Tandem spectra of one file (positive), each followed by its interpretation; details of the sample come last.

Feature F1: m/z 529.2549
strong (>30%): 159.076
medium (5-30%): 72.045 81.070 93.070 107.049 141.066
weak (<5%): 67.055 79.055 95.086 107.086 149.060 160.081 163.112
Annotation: Small ions: 159.076 C6H11N2O3+, 141.066 C6H9N2O2+, 107.049 C7H7O+, 93.070 C7H9+, 81.070 C6H9+, 72.045 C3H6NO+. No confident formula. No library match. Retention 7.3 min.

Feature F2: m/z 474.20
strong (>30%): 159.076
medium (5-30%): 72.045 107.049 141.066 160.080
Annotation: Small ions: 159.076 C6H11N2O3+, 141.066 C6H9N2O2+, 107.049 C7H7O+, 72.045 C3H6NO+. No confident formula. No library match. Retention 7.3 min.

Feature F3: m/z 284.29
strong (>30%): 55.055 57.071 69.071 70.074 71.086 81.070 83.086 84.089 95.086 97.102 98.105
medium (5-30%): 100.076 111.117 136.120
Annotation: Small ions: 83.086 C6H11+, 81.070 C6H9+, 71.086 C5H11+, 69.071 C5H9+. No confident formula. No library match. Retention 7.3 min.

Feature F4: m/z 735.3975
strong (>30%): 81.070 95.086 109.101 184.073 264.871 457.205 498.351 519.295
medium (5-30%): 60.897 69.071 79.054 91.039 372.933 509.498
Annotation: Small ions: 109.101 C8H13+, 95.086 C7H11+, 91.039 C3H7O3+, 81.070 C6H9+, 79.054 C6H7+, 69.071 C5H9+. No confident formula. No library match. Retention 7.3 min.

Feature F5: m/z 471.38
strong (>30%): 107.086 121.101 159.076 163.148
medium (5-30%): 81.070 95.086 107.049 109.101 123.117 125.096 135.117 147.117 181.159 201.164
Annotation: Small ions: 163.148 C12H19+, 159.076 C6H11N2O3+, 125.096 C8H13O+, 109.101 C8H13+, 107.086 C8H11+, 107.049 C7H7O+, 95.086 C7H11+, 81.070 C6H9+. No confident formula. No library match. Retention 7.3 min.

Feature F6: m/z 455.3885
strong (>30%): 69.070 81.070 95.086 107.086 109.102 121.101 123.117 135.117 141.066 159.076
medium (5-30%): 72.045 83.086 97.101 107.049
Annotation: Small ions: 159.076 C6H11N2O3+, 141.066 C6H9N2O2+, 109.102 C8H13+, 107.086 C8H11+, 107.049 C7H7O+, 97.101 C7H13+, 95.086 C7H11+, 83.086 C6H11+, 81.070 C6H9+, 72.045 C3H6NO+, 69.070 C5H9+. No confident formula. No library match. Retention 7.3 min.

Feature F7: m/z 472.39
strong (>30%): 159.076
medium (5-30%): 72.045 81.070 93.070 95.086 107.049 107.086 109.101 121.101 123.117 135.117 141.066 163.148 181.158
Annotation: Small ions: 163.148 C12H19+, 159.076 C6H11N2O3+, 141.066 C6H9N2O2+, 109.101 C8H13+, 107.086 C8H11+, 107.049 C7H7O+, 95.086 C7H11+, 93.070 C7H9+, 81.070 C6H9+, 72.045 C3H6NO+. No confident formula. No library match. Retention 7.3 min.

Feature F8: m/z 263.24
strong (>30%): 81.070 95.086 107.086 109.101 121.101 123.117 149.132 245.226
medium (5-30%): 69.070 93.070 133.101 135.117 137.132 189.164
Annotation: No confident formula. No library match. Retention 7.3 min.

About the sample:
Sample origin: Euphorbiaceae
Acquired on: Q-Exactive Plus
Preparation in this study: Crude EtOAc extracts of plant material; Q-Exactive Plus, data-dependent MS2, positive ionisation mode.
Method: Q-Exactive Plus, ddMS2, positive mode
Material: plant crude extract
Extract: ethyl acetate
Setting: New Caledonia
Title: New Caledonian Euphorbiaceae part1
Repository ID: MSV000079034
